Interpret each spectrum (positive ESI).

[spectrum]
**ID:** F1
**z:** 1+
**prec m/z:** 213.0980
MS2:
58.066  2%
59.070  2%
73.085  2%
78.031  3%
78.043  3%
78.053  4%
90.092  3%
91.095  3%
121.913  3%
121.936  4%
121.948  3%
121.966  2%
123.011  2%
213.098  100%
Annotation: Composition C7H18NO4S+; not identified further. What was isolated is the M+1 isotope of that ion. tR 878 s.

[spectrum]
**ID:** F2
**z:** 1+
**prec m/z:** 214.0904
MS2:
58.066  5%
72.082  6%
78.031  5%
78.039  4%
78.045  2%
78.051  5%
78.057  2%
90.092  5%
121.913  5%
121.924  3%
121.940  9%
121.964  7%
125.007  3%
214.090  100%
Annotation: Unassigned. tR 899 s.

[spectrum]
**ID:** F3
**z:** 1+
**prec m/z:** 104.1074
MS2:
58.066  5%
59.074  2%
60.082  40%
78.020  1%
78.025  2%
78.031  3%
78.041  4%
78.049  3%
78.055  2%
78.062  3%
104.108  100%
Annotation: Precursor loses C2H6O to 58.066. tR 939 s.

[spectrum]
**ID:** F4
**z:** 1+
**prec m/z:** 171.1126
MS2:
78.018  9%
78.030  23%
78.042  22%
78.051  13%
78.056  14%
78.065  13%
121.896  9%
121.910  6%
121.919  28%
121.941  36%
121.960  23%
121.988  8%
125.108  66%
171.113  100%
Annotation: Tentative composition C8H15N2O2+. tR 945 s.

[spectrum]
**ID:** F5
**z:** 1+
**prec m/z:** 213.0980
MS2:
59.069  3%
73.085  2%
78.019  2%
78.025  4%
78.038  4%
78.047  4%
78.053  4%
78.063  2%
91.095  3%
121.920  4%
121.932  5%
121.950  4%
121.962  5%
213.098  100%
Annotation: Tentative composition C7H18NO4S+. What was isolated is the M+1 isotope of that ion. tR 956 s.

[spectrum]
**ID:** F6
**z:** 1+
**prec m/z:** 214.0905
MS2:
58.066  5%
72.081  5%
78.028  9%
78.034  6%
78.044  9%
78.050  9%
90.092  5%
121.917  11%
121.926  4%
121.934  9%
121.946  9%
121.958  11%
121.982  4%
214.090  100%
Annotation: Unknown. tR 975 s.

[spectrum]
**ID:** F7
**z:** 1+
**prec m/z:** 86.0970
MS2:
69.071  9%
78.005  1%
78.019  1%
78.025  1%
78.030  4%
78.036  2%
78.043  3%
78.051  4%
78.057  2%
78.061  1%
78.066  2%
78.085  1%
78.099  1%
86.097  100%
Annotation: Tentative composition C5H12N+. tR 1021 s.

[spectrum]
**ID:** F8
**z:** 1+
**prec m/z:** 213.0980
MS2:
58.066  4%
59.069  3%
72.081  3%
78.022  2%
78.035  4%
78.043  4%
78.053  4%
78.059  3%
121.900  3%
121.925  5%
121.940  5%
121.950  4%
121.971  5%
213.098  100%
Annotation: Composition C7H18NO4S+; not identified further. What was isolated is the M+1 isotope of that ion. tR 1033 s.

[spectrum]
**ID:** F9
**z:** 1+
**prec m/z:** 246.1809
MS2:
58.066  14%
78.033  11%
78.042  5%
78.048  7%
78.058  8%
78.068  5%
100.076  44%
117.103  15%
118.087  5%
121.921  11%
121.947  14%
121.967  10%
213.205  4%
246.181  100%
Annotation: Tentative composition C11H24N3O3+. The call may need more than this one scan. tR 1086 s.
Structure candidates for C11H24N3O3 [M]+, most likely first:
C[N+](C)(C)CC(=O)NCCCCC(N)C(=O)O (20%)
C[N+](C)(C)CC(=O)NC(CCCCN)C(=O)O (in silico) (5%)
not listed (75%)
Peaks:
58.066 C3H8N+
78.048 C6H6+•
100.076 C5H10NO+
117.103 C5H13N2O+
118.087 C5H12NO2+
246.181 C11H24N3O3+ (precursor)

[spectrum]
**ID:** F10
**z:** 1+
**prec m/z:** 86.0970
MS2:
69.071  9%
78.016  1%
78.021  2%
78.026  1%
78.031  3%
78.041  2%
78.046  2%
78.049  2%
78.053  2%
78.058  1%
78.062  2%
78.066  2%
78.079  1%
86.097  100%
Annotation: Tentative composition C5H12N+. tR 1097 s.

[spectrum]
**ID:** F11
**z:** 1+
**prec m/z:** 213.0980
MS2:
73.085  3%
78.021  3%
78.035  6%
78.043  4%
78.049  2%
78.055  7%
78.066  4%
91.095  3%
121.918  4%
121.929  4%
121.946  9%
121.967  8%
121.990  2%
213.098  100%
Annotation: Tentative composition C7H18NO4S+. What was isolated is the M+1 isotope of that ion. tR 1110 s.

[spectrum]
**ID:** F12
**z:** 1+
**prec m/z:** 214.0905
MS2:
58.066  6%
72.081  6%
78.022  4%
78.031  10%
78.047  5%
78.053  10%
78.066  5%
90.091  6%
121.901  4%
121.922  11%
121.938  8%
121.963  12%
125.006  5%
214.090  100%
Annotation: No annotation. tR 1149 s.

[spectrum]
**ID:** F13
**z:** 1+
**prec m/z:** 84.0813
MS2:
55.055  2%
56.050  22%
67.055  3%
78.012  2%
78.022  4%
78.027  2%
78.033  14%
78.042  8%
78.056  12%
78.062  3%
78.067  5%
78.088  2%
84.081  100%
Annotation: Ion C5H10N+, likely [M+H]+ of C5H9N; structure open. tR 1150 s.

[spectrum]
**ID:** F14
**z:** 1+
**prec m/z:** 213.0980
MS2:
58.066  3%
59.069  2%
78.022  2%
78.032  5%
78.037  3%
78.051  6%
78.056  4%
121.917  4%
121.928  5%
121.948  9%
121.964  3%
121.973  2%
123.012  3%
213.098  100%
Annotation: Not annotated. tR 1187 s.

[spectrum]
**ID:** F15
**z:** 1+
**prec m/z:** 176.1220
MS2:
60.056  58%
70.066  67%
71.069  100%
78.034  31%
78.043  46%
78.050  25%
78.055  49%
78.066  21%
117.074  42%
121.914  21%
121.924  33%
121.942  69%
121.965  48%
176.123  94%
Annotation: Unknown. tR 1202 s.

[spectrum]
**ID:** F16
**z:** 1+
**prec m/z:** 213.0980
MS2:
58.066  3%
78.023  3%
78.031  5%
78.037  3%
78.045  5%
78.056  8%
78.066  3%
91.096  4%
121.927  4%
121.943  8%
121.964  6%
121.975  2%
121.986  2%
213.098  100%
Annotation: Unassigned. tR 1264 s.

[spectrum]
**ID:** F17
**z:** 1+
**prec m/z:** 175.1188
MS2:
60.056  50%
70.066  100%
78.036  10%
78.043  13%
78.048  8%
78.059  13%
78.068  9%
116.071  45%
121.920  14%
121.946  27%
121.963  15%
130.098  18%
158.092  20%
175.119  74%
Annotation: [M+H]+ of C6H14N4O2; best candidate, uncertain: Arginine, NC(N)=NCCCC(N)C(=O)O. A better scan would help confirm this. tR 1266 s.
Structure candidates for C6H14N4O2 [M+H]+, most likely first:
Arginine, NC(N)=NCCCC(N)C(=O)O (54%)
not listed (46%)
Peaks:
70.066 C4H8N+
116.071 C5H10NO2+
130.098 C5H12N3O+
158.092 C6H12N3O2+
175.119 C6H15N4O2+ (precursor)

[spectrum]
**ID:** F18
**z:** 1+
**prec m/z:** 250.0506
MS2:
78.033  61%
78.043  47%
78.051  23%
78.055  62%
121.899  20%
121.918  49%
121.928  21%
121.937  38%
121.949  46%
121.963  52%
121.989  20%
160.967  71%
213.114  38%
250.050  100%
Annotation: Unassigned. tR 1311 s.

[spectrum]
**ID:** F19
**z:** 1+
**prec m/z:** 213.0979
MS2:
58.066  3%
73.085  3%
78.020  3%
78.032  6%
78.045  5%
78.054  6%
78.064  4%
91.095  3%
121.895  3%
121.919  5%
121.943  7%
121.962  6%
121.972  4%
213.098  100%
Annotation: Tentative composition C7H18NO4S+. What was isolated is the M+1 isotope of that ion. tR 1341 s.

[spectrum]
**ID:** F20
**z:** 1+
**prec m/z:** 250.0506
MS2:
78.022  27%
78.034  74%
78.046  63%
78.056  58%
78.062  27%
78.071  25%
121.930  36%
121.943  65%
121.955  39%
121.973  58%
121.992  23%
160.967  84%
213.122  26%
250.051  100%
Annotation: Unknown. tR 1395 s.

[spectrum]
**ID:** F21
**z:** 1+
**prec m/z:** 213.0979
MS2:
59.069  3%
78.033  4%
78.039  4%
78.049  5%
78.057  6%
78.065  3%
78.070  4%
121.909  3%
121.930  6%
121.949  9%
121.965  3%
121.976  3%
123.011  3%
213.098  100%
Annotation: No confident match or formula. tR 1418 s.

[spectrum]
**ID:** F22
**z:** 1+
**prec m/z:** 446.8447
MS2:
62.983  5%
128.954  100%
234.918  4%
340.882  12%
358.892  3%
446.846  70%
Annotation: Likely inorganic or metal-containing ion. tR 1475 s.

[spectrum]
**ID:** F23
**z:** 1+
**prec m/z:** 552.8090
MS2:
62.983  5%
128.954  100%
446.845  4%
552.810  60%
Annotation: Likely inorganic or metal-containing ion. tR 1481 s.

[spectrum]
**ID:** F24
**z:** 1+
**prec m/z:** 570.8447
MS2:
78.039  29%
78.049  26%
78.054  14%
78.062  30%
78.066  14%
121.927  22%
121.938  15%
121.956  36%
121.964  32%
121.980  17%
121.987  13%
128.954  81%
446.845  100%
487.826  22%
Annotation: Likely inorganic or metal-containing ion. tR 1482 s.

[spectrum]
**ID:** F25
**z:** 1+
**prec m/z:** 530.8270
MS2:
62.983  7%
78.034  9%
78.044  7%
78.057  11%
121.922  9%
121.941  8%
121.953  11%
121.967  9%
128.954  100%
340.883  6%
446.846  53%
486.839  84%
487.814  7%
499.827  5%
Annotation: Likely inorganic or metal-containing ion. tR 1484 s.

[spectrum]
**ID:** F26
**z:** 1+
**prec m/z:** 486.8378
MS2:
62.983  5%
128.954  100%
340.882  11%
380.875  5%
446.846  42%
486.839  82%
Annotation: Likely inorganic or metal-containing ion. tR 1485 s.

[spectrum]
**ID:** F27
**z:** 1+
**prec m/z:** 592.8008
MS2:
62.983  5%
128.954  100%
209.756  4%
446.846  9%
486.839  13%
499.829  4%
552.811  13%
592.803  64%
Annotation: Likely inorganic or metal-containing ion. tR 1486 s.

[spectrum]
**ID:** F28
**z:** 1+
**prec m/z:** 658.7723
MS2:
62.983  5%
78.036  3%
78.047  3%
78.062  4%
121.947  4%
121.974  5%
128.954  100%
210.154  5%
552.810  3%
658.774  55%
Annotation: Likely inorganic or metal-containing ion. tR 1488 s.

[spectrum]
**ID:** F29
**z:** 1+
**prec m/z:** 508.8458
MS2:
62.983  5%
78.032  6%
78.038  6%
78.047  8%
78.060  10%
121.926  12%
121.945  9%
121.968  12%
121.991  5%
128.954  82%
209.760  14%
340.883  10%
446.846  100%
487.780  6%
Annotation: Likely inorganic or metal-containing ion. tR 1488 s.

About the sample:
Species: Mus musculus
Mass spectrometer: Thermo Q Exactive HF hybrid Orbitrap
This injection: material: cultured cells; treatment: vehicle (control); chromatography: HILIC; SeQuant ZIC- pHILIC (150 x 2.1mm, 5um); vehicle: Vehicle
Title: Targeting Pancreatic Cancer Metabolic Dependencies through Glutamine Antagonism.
